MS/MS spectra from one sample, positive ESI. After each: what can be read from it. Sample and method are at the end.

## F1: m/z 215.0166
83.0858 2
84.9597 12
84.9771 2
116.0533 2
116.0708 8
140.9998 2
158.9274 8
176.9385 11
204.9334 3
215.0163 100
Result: Composition C6H8NaO7+; not identified further. Another ion of the same compound would help confirm this. RT = 0.7 min

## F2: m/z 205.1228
91.0542 7 C7H7+
93.0699 39 C7H9+
118.0651 3
121.0648 100 C8H9O+
131.0855 1
144.0811 5
146.0600 24
159.0921 1
159.1171 5 C12H15+
188.0706 34
205.1223 16 precursor
Result: Composition C13H17O2+; not identified further. This scan alone may not settle the call. (p = 0.97). RT = 1.3 min

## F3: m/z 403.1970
83.0493 5 C5H7O+
91.0543 2
93.0699 26 C7H9+
95.0858 2
121.0648 100 C8H9O+
127.0754 7 C7H11O2+
139.0754 3
149.0959 2
155.1066 6 C9H15O2+
159.1169 12 C12H15+
175.1119 3
177.1269 5 C12H17O+
205.1226 51 C13H17O2+
223.1330 14 C13H19O3+
Result: Likely formula C19H30O9 ([M+H]+, ion C19H31O9+). (p = 0.84). RT = 1.4 min

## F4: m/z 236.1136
159.0653 100 C7H11O4+
161.0552 3
175.0763 3
176.0788 36
188.0787 16
Result: Best ion formula, uncertain: C9H18NO6+. (p = 0.51). RT = 1.9 min.
Candidates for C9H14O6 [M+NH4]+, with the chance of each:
triacetin, CC(=O)OCC(COC(C)=O)OC(C)=O: 0.34
other: 0.66

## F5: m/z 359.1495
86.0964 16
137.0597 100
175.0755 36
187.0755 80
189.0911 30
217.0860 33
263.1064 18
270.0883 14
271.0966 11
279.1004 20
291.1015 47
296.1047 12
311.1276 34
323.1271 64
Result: Losses from the precursor: 2 H2O to 323.1271. Low-mass fragments fit 86.0964 C5H12N+. Commonly read as 86.0964 (leucine or isoleucine immonium), though other structures fit. RT = 1.9 min

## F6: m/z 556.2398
119.0490 14 C8H7O+
137.0598 100 C8H9O2+
147.0446 9 C9H7O2+
151.0750 22 C9H11O2+
161.0598 13 C10H9O2+
163.0752 11 C10H11O2+
175.0753 29 C11H11O2+
179.0700 8 C10H11O3+
187.0763 8 C12H11O2+
189.0908 8 C12H13O2+
205.0867 14 C12H13O3+
251.1080 9
309.1113 14
311.1284 11
Result: Tentatively COc1cc(C(OC2OC(CO)C(O)C(O)C2O)C(CO)Oc2ccc(C=CCO)cc2OC)ccc1O or a related isomer (C26H34O12, [M+NH4]+). (p = 0.52). RT = 2.3 min.
Candidates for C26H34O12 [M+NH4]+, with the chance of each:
Citrusin A, COc1cc(C=CCO)ccc1OC(CO)C(O)c1ccc(OC2OC(CO)C(O)C(O)C2O)c(OC)c1: 0.30
COc1ccc(C(OC2OC(CO)C(O)C(O)C2O)C(CO)Oc2ccc(C=CCO)cc2OC)cc1O: 0.13
COc1cc(C(OC2OC(CO)C(O)C(O)C2O)C(CO)Oc2ccc(C=CCO)cc2OC)ccc1O: 0.11
COc1cc(C(O)C(CO)Oc2ccc(C=CCOC3OC(CO)C(O)C(O)C3O)cc2OC)ccc1O: 0.07
COc1cc(C(O)C(COC2OC(CO)C(O)C(O)C2O)Oc2ccc(C=CCO)cc2OC)ccc1O: 0.07
other: 0.32

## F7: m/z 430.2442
86.0966 5
87.0439 3
109.0649 3
121.0289 3
121.0648 5 C8H9O+
137.0961 26 C9H13O+
143.8557 2
163.1119 2
223.1330 100 C13H19O3+
Result: Best ion formula, uncertain: C21H36NO8+. (p = 0.66). RT = 2.3 min

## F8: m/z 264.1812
81.0701 2
83.0863 1
91.0545 2
93.0700 2
95.0856 5 C7H11+
103.0390 1
109.1013 88 C8H13+
111.0806 2
119.0858 7 C9H11+
137.0960 7 C9H13O+
155.1068 28 C9H15O2+
173.1174 52 C9H17O3+
229.1437 100 C12H21O4+
Result: A weak lead: MG 9:1;O, C12H22O5, [M+NH4]+. (p = 0.57). RT = 2.7 min

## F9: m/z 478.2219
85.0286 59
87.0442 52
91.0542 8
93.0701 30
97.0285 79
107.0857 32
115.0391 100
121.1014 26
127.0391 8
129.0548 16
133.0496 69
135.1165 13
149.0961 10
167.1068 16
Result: Low-mass fragments fit 149.0961 C10H13O+, 135.1165 C10H15+, 133.0496 C5H9O4+, 129.0548 C6H9O3+, 127.0391 C6H7O3+, 121.1014 C9H13+, 115.0391 C5H7O3+, 107.0857 C8H11+, 97.0285 C5H5O2+, 93.0701 C7H9+, 91.0542 C7H7+, 87.0442 C4H7O2+, 85.0286 C4H5O2+. Candidate ion formulas, none certain: C28H32NO6+ 0.32; C20H36N3O8S+ 0.12. RT = 3.1 min

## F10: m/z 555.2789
90.0261 3
245.1414 3
333.0793 79 C11H18NaO10+
335.0942 54 C11H20NaO10+
445.0542 4
555.2789 100 precursor
Result: Likely formula C26H44O11 ([M+Na]+, ion C26H44NaO11+). This scan alone may not settle the call. (p = 0.88). RT = 3.2 min

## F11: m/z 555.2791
197.9140 1
333.0793 52 C11H18NaO10+
335.0951 31 C11H20NaO10+
463.8150 1
538.5665 2
555.2784 100 precursor
Result: Likely formula C26H44O11 ([M+Na]+, ion C26H44NaO11+). This scan alone may not settle the call. (p = 0.79). RT = 3.3 min

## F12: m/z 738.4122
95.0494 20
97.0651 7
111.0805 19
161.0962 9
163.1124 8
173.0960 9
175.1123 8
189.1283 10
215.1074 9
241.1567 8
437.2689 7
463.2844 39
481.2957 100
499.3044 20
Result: Low-mass fragments fit 163.1124 C11H15O+, 111.0805 C7H11O+, 97.0651 C6H9O+, 95.0494 C6H7O+. RT = 3.7 min

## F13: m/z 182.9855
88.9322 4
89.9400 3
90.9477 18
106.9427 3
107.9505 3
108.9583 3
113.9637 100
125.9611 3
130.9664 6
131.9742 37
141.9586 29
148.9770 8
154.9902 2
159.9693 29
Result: Likely inorganic or metal-containing ion. (p = 0.80). RT = 4.5 min

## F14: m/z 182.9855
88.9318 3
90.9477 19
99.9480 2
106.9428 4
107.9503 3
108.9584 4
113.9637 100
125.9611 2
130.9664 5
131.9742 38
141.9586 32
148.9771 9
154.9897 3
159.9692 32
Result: Likely inorganic or metal-containing ion. (p = 0.80). RT = 4.6 min

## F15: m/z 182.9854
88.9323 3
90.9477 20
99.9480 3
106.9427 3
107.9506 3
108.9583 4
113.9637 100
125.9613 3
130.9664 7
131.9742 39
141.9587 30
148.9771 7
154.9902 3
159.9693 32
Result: Likely inorganic or metal-containing ion. (p = 0.80). RT = 4.7 min

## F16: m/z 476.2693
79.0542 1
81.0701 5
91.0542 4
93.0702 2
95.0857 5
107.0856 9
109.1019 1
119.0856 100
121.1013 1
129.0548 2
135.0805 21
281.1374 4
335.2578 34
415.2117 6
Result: Low-mass fragments fit 135.0805 C9H11O+, 119.0856 C9H11+, 107.0856 C8H11+, 95.0857 C7H11+, 81.0701 C6H9+. Candidate ion formulas, none certain: C23H44NO5P2+ 0.23. RT = 4.8 min

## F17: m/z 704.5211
81.0701 16 C6H9+
83.0857 5 C6H11+
85.1013 5 C6H13+
93.0697 2
95.0856 23 C7H11+
109.1013 12 C8H13+
123.1168 3
149.9856 2
169.0258 8 C4H10O5P+
509.9963 3
530.1248 3
575.5031 100 C37H67O4+
Result: Tentatively CCCCCC=CCC=CCCCCCCCC(=O)OC(COC(=O)CCCCCCCCCCCCCCC)COP(=O)(O)OC or a related isomer (C38H71O8P, [M+NH4]+). Likely class: Glycerophospholipids. (p = 0.54). RT = 4.8 min.
Candidates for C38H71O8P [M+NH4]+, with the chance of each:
CCCCCC=CCC=CCCCCCCCC(=O)OC(COC(=O)CCCCCCCCCCCCCCC)COP(=O)(O)OC: 0.54
CCCCCC=CCC=CCCCCCCCC(=O)OCC(COP(=O)(O)OC)OC(=O)CCCCCCCCCCCCCCC (in silico): 0.04
CCCCCC=CCCCCCCCC(=O)OCC(COP(=O)(O)OC)OC(=O)CCCCCCCC=CCCCCCCCCC: 0.03
other: 0.39

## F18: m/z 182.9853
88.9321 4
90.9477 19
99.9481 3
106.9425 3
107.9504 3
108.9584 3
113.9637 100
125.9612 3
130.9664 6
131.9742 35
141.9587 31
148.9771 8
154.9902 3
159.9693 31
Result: Likely inorganic or metal-containing ion. (p = 0.80). RT = 4.9 min

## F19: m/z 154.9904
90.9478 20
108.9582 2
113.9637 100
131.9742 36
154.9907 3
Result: Likely inorganic or metal-containing ion. (p = 0.80). RT = 4.9 min

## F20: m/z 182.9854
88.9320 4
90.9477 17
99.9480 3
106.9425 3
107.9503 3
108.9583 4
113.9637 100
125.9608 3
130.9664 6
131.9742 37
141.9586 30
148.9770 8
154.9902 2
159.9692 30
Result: Likely inorganic or metal-containing ion. (p = 0.80). RT = 4.9 min

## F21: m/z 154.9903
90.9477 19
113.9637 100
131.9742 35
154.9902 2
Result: Likely inorganic or metal-containing ion. This scan alone may not settle the call. (p = 0.78). RT = 5.0 min

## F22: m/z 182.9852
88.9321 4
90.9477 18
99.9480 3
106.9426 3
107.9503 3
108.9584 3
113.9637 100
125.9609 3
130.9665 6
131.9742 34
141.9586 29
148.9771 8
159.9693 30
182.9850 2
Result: Likely inorganic or metal-containing ion. (p = 0.80). RT = 5.0 min

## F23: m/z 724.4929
79.0546 20 C6H7+
81.0700 14 C6H9+
91.0544 11 C7H7+
93.0699 23 C7H9+
95.0856 17 C7H11+
105.0698 11 C8H9+
107.0857 19 C8H11+
109.1010 5 C8H13+
119.0858 13 C9H11+
121.1012 17 C9H13+
135.1169 10 C10H15+
145.1008 5 C11H13+
149.1320 5 C11H17+
595.4725 100 C39H63O4+
Result: Best ion formula, uncertain: C40H71NO8P+. (p = 0.86). RT = 5.1 min

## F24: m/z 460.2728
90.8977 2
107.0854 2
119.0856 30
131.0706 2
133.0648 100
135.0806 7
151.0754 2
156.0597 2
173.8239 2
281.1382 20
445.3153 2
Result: Candidate ion formulas, none certain: C23H42NO6S+ 0.65. If C23H42NO6S+: main product ions: 281.1382 C15H21O5+, 135.0806 C9H11O+, 133.0648 C9H9O+, 119.0856 C9H11+. RT = 5.1 min

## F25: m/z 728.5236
79.0544 8 C6H7+
81.0700 24 C6H9+
83.0855 8 C6H11+
93.0700 9 C7H9+
95.0857 23 C7H11+
107.0856 4
109.1012 10 C8H13+
119.0859 3
123.1167 5 C9H15+
133.1013 3
135.1166 4 C10H15+
169.0258 8 C4H10O5P+
263.2365 3
599.5036 100 C39H67O4+
Result: [M+NH4]+ of C40H71O8P; probably CCCCCC=CCC=CCCCCCCCC(=O)OCC(COP(=O)(O)OC)OC(=O)CCCCCCCC=CCC=CCCCCC or a near isomer. (p = 0.74). RT = 5.1 min.
Candidates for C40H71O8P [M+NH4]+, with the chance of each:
CCCCCC=CCC=CCCCCCCCC(=O)OCC(COP(=O)(O)OC)OC(=O)CCCCCCCC=CCC=CCCCCC: 0.74
CCC=CCC=CCC=CCCCCCCCCCC(=O)OC(COC(=O)CCCCCCCC=CCCCCCC)COP(=O)(O)OC: 0.03
other: 0.23

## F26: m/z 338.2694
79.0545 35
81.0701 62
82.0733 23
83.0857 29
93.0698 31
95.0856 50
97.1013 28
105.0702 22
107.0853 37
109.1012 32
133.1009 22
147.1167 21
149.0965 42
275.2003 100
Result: Candidate ion formulas, none certain: C20H36NO3+ 0.83. If right, neutral C20H35NO3, [M+H]+. If C20H36NO3+: fragment formulas: 275.2003 C18H27O2+, 149.0965 C10H13O+, 147.1167 C11H15+, 133.1009 C10H13+, 109.1012 C8H13+, 107.0853 C8H11+, 105.0702 C8H9+, 97.1013 C7H13+, 95.0856 C7H11+, 93.0698 C7H9+, 83.0857 C6H11+, 81.0701 C6H9+, 79.0545 C6H7+. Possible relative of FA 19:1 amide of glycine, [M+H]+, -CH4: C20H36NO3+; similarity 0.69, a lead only. RT = 5.1 min

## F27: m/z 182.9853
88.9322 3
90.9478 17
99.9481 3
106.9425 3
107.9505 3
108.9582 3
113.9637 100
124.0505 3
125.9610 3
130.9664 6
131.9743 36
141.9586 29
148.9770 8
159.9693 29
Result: Likely inorganic or metal-containing ion. (p = 0.80). RT = 5.1 min

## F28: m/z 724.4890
79.0545 18 C6H7+
81.0701 14 C6H9+
91.0543 11 C7H7+
93.0699 30 C7H9+
95.0855 19 C7H11+
105.0700 10 C8H9+
107.0855 19 C8H11+
109.1013 10 C8H13+
119.0856 9 C9H11+
121.1012 21 C9H13+
133.1013 10 C10H13+
135.1167 12 C10H15+
145.1011 8 C11H13+
595.4728 100 C39H63O4+
Result: Best ion formula, uncertain: C40H71NO8P+. (p = 0.86). RT = 5.2 min

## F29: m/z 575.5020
79.0545 10 C6H7+
81.0701 53 C6H9+
83.0856 20 C6H11+
85.1012 18 C6H13+
93.0700 12 C7H9+
95.0856 53 C7H11+
97.1013 11 C7H13+
107.0855 5 C8H11+
109.1012 33 C8H13+
121.1011 11 C9H13+
123.1168 12 C9H15+
137.1327 5 C10H17+
239.2365 5 C16H31O+
575.5031 100 precursor
Result: Best ion formula, uncertain: C37H67O4+. The call may need more than this one scan. (p = 0.65). RT = 5.2 min

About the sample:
Sample origin: Cucumis melo
Mass spectrometer: Q Exactive
This injection: material: stem 4; treatment: uninoculated control
Project: bacterized plants
Accession: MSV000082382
